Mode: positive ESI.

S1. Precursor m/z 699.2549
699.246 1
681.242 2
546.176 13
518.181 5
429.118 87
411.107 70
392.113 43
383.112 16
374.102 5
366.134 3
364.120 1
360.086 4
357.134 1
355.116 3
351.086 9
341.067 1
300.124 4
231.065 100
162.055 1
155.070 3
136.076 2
Ion C38H39N2O11+, likely [M+H]+ of C38H38N2O11; structure open. A better scan would help confirm this. RT 4.8 min.
Peaks: 546.176 C30H28NO9+; 518.181 C29H28NO8+; 429.118 C22H21O9+; 411.107 C22H19O8+; 392.113 C22H18NO6+; 383.112 C21H19O7+; 374.102 C22H16NO5+; 351.086 C20H15O6+; 300.124 C17H18NO4+; 231.065 C13H11O4+

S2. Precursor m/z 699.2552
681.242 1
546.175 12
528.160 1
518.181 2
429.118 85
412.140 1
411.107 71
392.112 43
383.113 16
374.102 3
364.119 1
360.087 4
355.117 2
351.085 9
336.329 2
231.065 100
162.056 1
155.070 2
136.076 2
Ion C38H39N2O11+, likely [M+H]+ of C38H38N2O11; structure open. Likely class: Aryltetralin lignans. A better scan would help confirm this. RT 4.8 min.
Peaks: 546.175 C30H28NO9+; 429.118 C22H21O9+; 411.107 C22H19O8+; 392.112 C22H18NO6+; 383.113 C21H19O7+; 231.065 C13H11O4+

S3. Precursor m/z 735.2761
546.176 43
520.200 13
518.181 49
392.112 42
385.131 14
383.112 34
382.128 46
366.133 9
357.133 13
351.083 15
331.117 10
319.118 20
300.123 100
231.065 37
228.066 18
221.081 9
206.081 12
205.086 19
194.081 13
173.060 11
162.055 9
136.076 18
Ion formula probably C38H43N2O13+. Another ion of the same compound would help confirm this. RT 4.8 min.
Peaks: 546.176 C30H28NO9+; 520.200 C32H28N2O5+•; 518.181 C29H28NO8+; 385.131 C24H19NO4+•; 383.112 C21H19O7+; 382.128 C21H20NO6+; 366.133 C21H20NO5+; 357.133 C20H21O6+; 351.083 C15H15N2O8+; 331.117 C18H19O6+; 319.118 C17H19O6+; 300.123 C17H18NO4+; 231.065 C13H11O4+; 228.066 C13H10NO3+; 221.081 C12H13O4+; 206.081 C11H12NO3+; 205.086 C12H13O3+; 194.081 C10H12NO3+; 173.060 C11H9O2+; 162.055 C9H8NO2+; 136.076 C8H10NO+

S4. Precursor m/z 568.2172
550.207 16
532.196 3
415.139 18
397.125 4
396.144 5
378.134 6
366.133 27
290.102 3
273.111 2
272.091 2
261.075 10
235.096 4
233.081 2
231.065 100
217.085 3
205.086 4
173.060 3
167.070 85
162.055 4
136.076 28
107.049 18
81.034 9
Ion C30H34NO10+, likely [M+H]+ of C30H33NO10; structure open. A better scan would help confirm this. RT 4.8 min.
Peaks: 550.207 C30H32NO9+; 415.139 C22H23O8+; 396.144 C22H22NO6+; 378.134 C22H20NO5+; 366.133 C21H20NO5+; 261.075 C14H13O5+; 235.096 C13H15O4+; 231.065 C13H11O4+; 167.070 C9H11O3+; 136.076 C8H10NO+; 107.049 C7H7O+; 81.034 C5H5O+

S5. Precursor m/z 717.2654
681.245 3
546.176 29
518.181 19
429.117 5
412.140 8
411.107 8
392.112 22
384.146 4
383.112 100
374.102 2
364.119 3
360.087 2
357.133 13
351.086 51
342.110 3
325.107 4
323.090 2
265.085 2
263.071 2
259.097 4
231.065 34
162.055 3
Ion C38H41N2O12+, likely [M+H]+ of C38H40N2O12; structure open. RT 4.7 min.
Peaks: 546.176 C30H28NO9+; 518.181 C29H28NO8+; 412.140 C22H22NO7+; 411.107 C22H19O8+; 392.112 C22H18NO6+; 383.112 C21H19O7+; 357.133 C20H21O6+; 351.086 C20H15O6+; 231.065 C13H11O4+
Candidates for C38H40N2O12 [M+H]+, with the chance of each: COc1cc(C2c3c(cc(OC)c(O)c3OC)C=C(C(=O)NCC(O)c3ccc(O)cc3)C2C(=O)NCC(O)c2ccc(O)cc2)cc(OC)c1O (in silico): 20%; none of these: 80%

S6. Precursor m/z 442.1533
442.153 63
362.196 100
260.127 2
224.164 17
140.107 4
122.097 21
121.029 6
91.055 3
Ion C20H28NO8S+, likely [M+H]+ of C20H27NO8S; structure open. Likely class: Benzene and substituted derivatives. RT 4.8 min.
Peaks: 442.153 precursor; 362.196 C20H28NO5+; 224.164 C13H22NO2+; 122.097 C8H12N+; 121.029 C7H5O2+

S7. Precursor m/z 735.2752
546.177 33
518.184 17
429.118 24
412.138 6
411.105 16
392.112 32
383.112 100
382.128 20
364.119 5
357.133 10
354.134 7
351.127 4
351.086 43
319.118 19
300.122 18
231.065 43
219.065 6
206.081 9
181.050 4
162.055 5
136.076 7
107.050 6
Ion formula probably C38H43N2O13+. Another ion of the same compound would help confirm this. RT 4.7 min.
Peaks: 546.177 C30H28NO9+; 429.118 C22H21O9+; 412.138 C22H22NO7+; 392.112 C22H18NO6+; 383.112 C21H19O7+; 382.128 C21H20NO6+; 357.133 C20H21O6+; 354.134 C20H20NO5+; 351.086 C20H15O6+; 319.118 C17H19O6+; 300.122 C17H18NO4+; 231.065 C13H11O4+; 219.065 C12H11O4+; 206.081 C11H12NO3+; 162.055 C9H8NO2+; 136.076 C8H10NO+; 107.050 C7H7O+

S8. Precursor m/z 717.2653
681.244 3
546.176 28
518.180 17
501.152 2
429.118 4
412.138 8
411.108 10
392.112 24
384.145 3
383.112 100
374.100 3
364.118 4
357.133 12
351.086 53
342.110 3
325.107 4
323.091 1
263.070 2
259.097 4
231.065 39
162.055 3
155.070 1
Ion C38H41N2O12+, likely [M+H]+ of C38H40N2O12; structure open. Likely class: Aryltetralin lignans. RT 4.7 min.
Peaks: 546.176 C30H28NO9+; 518.180 C29H28NO8+; 412.138 C22H22NO7+; 411.108 C22H19O8+; 392.112 C22H18NO6+; 383.112 C21H19O7+; 364.118 C21H18NO5+; 357.133 C20H21O6+; 351.086 C20H15O6+; 259.097 C15H15O4+; 231.065 C13H11O4+
Candidates for C38H40N2O12 [M+H]+, with the chance of each: COc1cc(C2c3c(cc(OC)c(O)c3OC)C=C(C(=O)NCC(O)c3ccc(O)cc3)C2C(=O)NCC(O)c2ccc(O)cc2)cc(OC)c1O (in silico): 20%; none of these: 80%

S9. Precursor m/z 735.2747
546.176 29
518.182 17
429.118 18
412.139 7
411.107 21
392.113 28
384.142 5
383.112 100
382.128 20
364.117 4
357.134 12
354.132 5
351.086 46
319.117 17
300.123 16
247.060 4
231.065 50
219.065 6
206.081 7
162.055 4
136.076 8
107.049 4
Ion formula probably C38H43N2O13+. Another ion of the same compound would help confirm this. RT 4.7 min.
Peaks: 546.176 C30H28NO9+; 518.182 C29H28NO8+; 429.118 C22H21O9+; 412.139 C22H22NO7+; 411.107 C22H19O8+; 392.113 C22H18NO6+; 383.112 C21H19O7+; 382.128 C21H20NO6+; 357.134 C20H21O6+; 351.086 C20H15O6+; 319.117 C17H19O6+; 300.123 C17H18NO4+; 231.065 C13H11O4+; 219.065 C12H11O4+; 206.081 C11H12NO3+; 136.076 C8H10NO+

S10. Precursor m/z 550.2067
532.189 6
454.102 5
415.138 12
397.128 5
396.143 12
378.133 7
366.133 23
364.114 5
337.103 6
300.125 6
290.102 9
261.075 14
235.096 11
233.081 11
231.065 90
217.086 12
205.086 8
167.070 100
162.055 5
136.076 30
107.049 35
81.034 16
Ion formula probably C30H32NO9+. Another ion of the same compound would help confirm this. RT 4.8 min.
Peaks: 415.138 C22H23O8+; 397.128 C22H21O7+; 396.143 C19H24O9+•; 378.133 C22H20NO5+; 366.133 C21H20NO5+; 290.102 C15H16NO5+; 261.075 C14H13O5+; 235.096 C13H15O4+; 233.081 C13H13O4+; 231.065 C13H11O4+; 217.086 C13H13O3+; 205.086 C12H13O3+; 167.070 C9H11O3+; 162.055 C9H8NO2+; 136.076 C8H10NO+; 107.049 C7H7O+; 81.034 C5H5O+

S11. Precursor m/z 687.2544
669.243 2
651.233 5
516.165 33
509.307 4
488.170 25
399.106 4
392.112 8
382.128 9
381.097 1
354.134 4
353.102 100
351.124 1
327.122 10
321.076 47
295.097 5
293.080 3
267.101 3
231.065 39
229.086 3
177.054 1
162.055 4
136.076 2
Ranked ion formulas (unconfirmed): C37H39N2O11+ (89% of fragment height). If right, neutral C37H38N2O11, [M+H]+. Assuming C37H39N2O11+: assigned ions: 651.233 C37H35N2O9+, 516.165 C29H26NO8+, 488.170 C28H26NO7+, 392.112 C22H18NO6+, 382.128 C21H20NO6+, 354.134 C20H20NO5+, 353.102 C20H17O6+, 327.122 C19H19O5+, 321.076 C19H13O5+, 295.097 C18H15O4+, 231.065 C13H11O4+, 162.055 C9H8NO2+. RT 4.8 min.

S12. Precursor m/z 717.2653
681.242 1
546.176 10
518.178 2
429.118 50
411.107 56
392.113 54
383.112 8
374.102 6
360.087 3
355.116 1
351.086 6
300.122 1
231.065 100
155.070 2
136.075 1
Ion C38H41N2O12+, likely [M+H]+ of C38H40N2O12; structure open. Likely class: Aryltetralin lignans. A better scan would help confirm this. RT 4.8 min.
Peaks: 546.176 C30H28NO9+; 429.118 C22H21O9+; 411.107 C22H19O8+; 392.113 C22H18NO6+; 383.112 C21H19O7+; 374.102 C22H16NO5+; 351.086 C20H15O6+; 231.065 C13H11O4+
Candidates for C38H40N2O12 [M+H]+, with the chance of each: COc1cc(C2c3c(cc(OC)c(O)c3OC)C=C(C(=O)NCC(O)c3ccc(O)cc3)C2C(=O)NCC(O)c2ccc(O)cc2)cc(OC)c1O (in silico): 16%; none of these: 84%

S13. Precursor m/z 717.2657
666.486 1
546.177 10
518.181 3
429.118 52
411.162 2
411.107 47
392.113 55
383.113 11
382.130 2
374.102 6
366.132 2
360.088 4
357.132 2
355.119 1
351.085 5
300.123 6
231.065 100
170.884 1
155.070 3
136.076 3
Ion C38H41N2O12+, likely [M+H]+ of C38H40N2O12; structure open. Likely class: Aryltetralin lignans. A better scan would help confirm this. RT 4.8 min.
Peaks: 546.177 C30H28NO9+; 429.118 C22H21O9+; 411.107 C22H19O8+; 392.113 C22H18NO6+; 383.113 C21H19O7+; 374.102 C22H16NO5+; 300.123 C17H18NO4+; 231.065 C13H11O4+
Candidates for C38H40N2O12 [M+H]+, with the chance of each: COc1cc(C2c3c(cc(OC)c(O)c3OC)C=C(C(=O)NCC(O)c3ccc(O)cc3)C2C(=O)NCC(O)c2ccc(O)cc2)cc(OC)c1O (in silico): 16%; none of these: 84%

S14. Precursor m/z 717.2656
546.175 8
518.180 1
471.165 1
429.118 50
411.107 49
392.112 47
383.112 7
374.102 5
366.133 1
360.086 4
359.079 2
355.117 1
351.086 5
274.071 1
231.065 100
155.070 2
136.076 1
Ion C38H41N2O12+, likely [M+H]+ of C38H40N2O12; structure open. A better scan would help confirm this. RT 4.8 min.
Peaks: 546.175 C30H28NO9+; 429.118 C22H21O9+; 411.107 C22H19O8+; 392.112 C22H18NO6+; 383.112 C21H19O7+; 374.102 C22H16NO5+; 351.086 C20H15O6+; 231.065 C13H11O4+
Candidates for C38H40N2O12 [M+H]+, with the chance of each: COc1cc(C2c3c(cc(OC)c(O)c3OC)C=C(C(=O)NCC(O)c3ccc(O)cc3)C2C(=O)NCC(O)c2ccc(O)cc2)cc(OC)c1O (in silico): 16%; none of these: 84%

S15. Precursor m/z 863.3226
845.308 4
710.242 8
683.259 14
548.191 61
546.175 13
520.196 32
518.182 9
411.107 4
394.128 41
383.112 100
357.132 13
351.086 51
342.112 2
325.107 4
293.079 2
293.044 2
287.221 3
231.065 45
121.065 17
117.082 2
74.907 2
Neutral losses: C6H12O6 to 683.259. Low-mass fragments fit 121.065 C8H9O+. RT 4.7 min.

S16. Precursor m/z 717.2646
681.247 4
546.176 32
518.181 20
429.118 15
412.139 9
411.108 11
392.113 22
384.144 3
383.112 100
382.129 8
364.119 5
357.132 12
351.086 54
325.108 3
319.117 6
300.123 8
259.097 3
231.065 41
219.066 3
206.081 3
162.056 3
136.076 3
Ion C38H41N2O12+, likely [M+H]+ of C38H40N2O12; structure open. Likely class: Aryltetralin lignans. RT 4.7 min.
Peaks: 681.247 C38H37N2O10+; 546.176 C30H28NO9+; 518.181 C29H28NO8+; 429.118 C22H21O9+; 412.139 C22H22NO7+; 411.108 C22H19O8+; 392.113 C22H18NO6+; 383.112 C21H19O7+; 382.129 C21H20NO6+; 351.086 C20H15O6+; 300.123 C17H18NO4+; 231.065 C13H11O4+
Candidates for C38H40N2O12 [M+H]+, with the chance of each: COc1cc(C2c3c(cc(OC)c(O)c3OC)C=C(C(=O)NCC(O)c3ccc(O)cc3)C2C(=O)NCC(O)c2ccc(O)cc2)cc(OC)c1O (in silico): 20%; none of these: 80%

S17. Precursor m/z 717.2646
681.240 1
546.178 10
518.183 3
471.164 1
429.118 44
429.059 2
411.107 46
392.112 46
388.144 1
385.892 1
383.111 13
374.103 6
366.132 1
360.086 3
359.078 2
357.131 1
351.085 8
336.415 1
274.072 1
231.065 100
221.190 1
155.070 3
Ion C38H41N2O12+, likely [M+H]+ of C38H40N2O12; structure open. Likely class: Aryltetralin lignans. A better scan would help confirm this. RT 4.8 min.
Peaks: 429.118 C22H21O9+; 411.107 C22H19O8+; 392.112 C22H18NO6+; 374.103 C22H16NO5+; 231.065 C13H11O4+
Candidates for C38H40N2O12 [M+H]+, with the chance of each: COc1cc(C2c3c(cc(OC)c(O)c3OC)C=C(C(=O)NCC(O)c3ccc(O)cc3)C2C(=O)NCC(O)c2ccc(O)cc2)cc(OC)c1O (in silico): 16%; none of these: 84%

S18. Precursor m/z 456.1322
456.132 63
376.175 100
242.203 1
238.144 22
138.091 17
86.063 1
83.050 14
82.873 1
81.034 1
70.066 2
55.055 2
Neutral losses: SO3 to 376.175. Ranked ion formulas (unconfirmed): C20H26NO9S+ (84% of fragment height). Assuming C20H26NO9S+: main product ions: 376.175 C20H26NO6+, 238.144 C13H20NO3+, 83.050 C5H7O+. RT 4.6 min.

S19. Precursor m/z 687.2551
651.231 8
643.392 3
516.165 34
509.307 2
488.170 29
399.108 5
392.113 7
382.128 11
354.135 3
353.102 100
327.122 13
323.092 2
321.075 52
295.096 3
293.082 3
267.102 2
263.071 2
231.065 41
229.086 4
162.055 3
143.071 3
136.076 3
Ion C37H39N2O11+, likely [M+H]+ of C37H38N2O11; structure open. Likely class: Aryltetralin lignans. A better scan would help confirm this. RT 4.8 min.
Peaks: 516.165 C29H26NO8+; 488.170 C28H26NO7+; 399.108 C21H19O8+; 392.113 C22H18NO6+; 382.128 C21H20NO6+; 353.102 C20H17O6+; 327.122 C19H19O5+; 321.075 C19H13O5+; 231.065 C13H11O4+

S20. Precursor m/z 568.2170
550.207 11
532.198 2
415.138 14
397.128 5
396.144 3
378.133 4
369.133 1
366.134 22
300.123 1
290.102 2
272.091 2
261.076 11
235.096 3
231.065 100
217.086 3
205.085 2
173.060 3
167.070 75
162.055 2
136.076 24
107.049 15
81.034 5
Ion C30H34NO10+, likely [M+H]+ of C30H33NO10; structure open. A better scan would help confirm this. RT 4.7 min.
Peaks: 550.207 C30H32NO9+; 415.138 C22H23O8+; 397.128 C22H21O7+; 366.134 C21H20NO5+; 261.076 C14H13O5+; 231.065 C13H11O4+; 167.070 C9H11O3+; 136.076 C8H10NO+; 107.049 C7H7O+; 81.034 C5H5O+

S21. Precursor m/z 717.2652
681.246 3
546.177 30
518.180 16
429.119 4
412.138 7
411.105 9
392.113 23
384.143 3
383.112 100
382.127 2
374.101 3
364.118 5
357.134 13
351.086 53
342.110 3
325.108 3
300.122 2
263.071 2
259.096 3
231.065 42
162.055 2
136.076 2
Ion C38H41N2O12+, likely [M+H]+ of C38H40N2O12; structure open. Likely class: Aryltetralin lignans. RT 4.7 min.
Peaks: 546.177 C30H28NO9+; 518.180 C26H30O11+•; 429.119 C22H21O9+; 412.138 C22H22NO7+; 392.113 C22H18NO6+; 383.112 C21H19O7+; 364.118 C21H18NO5+; 357.134 C20H21O6+; 351.086 C20H15O6+; 231.065 C13H11O4+
Candidates for C38H40N2O12 [M+H]+, with the chance of each: COc1cc(C2c3c(cc(OC)c(O)c3OC)C=C(C(=O)NCC(O)c3ccc(O)cc3)C2C(=O)NCC(O)c2ccc(O)cc2)cc(OC)c1O (in silico): 20%; none of these: 80%

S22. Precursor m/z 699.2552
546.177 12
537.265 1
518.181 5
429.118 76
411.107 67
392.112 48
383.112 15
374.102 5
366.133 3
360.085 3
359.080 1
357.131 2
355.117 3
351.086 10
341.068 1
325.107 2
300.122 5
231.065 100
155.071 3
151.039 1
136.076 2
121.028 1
Ion C38H39N2O11+, likely [M+H]+ of C38H38N2O11; structure open. Likely class: Aryltetralin lignans. A better scan would help confirm this. RT 4.8 min.
Peaks: 546.177 C30H28NO9+; 518.181 C29H28NO8+; 429.118 C22H21O9+; 411.107 C22H19O8+; 392.112 C22H18NO6+; 383.112 C21H19O7+; 374.102 C22H16NO5+; 351.086 C20H15O6+; 231.065 C13H11O4+

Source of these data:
Organism: Capsicum annuum
Instrument: Orbitrap Fusion
Study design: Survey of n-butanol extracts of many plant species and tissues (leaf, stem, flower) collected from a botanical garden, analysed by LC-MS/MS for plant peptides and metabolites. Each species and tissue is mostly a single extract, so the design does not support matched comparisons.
Material: leaf
Setting: botanical garden, adult live plants
Title: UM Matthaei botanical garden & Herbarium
